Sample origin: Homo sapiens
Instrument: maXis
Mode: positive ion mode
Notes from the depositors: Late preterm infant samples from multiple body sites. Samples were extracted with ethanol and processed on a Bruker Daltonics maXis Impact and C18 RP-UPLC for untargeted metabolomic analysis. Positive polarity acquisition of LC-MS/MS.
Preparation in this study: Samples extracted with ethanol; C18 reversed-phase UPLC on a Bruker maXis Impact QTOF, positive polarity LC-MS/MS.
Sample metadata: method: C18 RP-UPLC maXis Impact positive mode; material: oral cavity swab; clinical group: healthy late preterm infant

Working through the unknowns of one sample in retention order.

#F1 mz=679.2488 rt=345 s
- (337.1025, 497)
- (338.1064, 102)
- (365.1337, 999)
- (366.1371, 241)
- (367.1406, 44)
Candidate ion formulas, none certain: C29H43O18+ (score 0.36, explains 88%). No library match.

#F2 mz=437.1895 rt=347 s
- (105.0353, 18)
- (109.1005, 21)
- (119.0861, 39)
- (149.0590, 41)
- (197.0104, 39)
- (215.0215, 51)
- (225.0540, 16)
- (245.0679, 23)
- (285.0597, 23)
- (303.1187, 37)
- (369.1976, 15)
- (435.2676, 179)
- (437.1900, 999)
Ion formula probably C24H30NaO6+. This scan alone may not settle the call.

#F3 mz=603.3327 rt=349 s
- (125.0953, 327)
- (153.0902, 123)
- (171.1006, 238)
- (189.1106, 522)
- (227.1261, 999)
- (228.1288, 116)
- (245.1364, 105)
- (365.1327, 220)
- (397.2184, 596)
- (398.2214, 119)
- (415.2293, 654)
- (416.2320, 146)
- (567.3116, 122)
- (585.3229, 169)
Ion formula probably C30H51O12+. Another ion of the same compound would help confirm this. (p = 0.87).
Fragment ions: 125.0953: C8H13O+ | 153.0902: C9H13O2+ | 171.1006: C9H15O3+ | 189.1106: C9H17O4+ | 227.1261: C12H19O4+ | 245.1364: C12H21O5+ | 397.2184: C21H33O7+ | 415.2293: C21H35O8+ (C9H16O4 lost) | 567.3116: C30H47O10+ (2 H2O lost) | 585.3229: C30H49O11+ (H2O lost)

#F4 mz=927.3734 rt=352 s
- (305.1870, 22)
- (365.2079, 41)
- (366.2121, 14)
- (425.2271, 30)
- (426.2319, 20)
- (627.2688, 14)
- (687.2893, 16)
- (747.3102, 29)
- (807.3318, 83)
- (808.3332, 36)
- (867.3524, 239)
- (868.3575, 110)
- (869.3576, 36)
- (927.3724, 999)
Precursor loses C2H4O2 to 867.3524, C6H12O6 to 747.3102. No confident formula. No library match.

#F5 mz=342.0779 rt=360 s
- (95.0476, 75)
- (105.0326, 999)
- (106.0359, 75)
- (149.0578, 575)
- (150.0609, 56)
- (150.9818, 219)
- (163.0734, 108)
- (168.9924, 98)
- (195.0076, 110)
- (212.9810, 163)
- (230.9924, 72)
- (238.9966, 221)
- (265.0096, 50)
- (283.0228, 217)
Likely calcium adduct ion: CaC17H19N2OCl+. (p = 0.55)

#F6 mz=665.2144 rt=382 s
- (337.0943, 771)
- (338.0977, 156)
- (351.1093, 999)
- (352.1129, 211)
Candidate ion formulas, none certain: C31H37O16+ (score 0.14, explains 97%). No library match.

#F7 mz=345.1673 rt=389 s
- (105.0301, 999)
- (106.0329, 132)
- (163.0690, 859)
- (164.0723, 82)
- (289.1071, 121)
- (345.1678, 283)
Precursor loses C4H8 to 289.1071. No confident formula. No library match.

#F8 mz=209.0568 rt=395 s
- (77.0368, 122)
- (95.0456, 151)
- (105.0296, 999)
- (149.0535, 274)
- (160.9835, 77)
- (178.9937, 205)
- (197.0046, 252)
Possibly a dimer of the ion at 105.0296. Candidate ion formulas, none certain: C9H9N2O4+ (score 0.11, explains 38%). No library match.
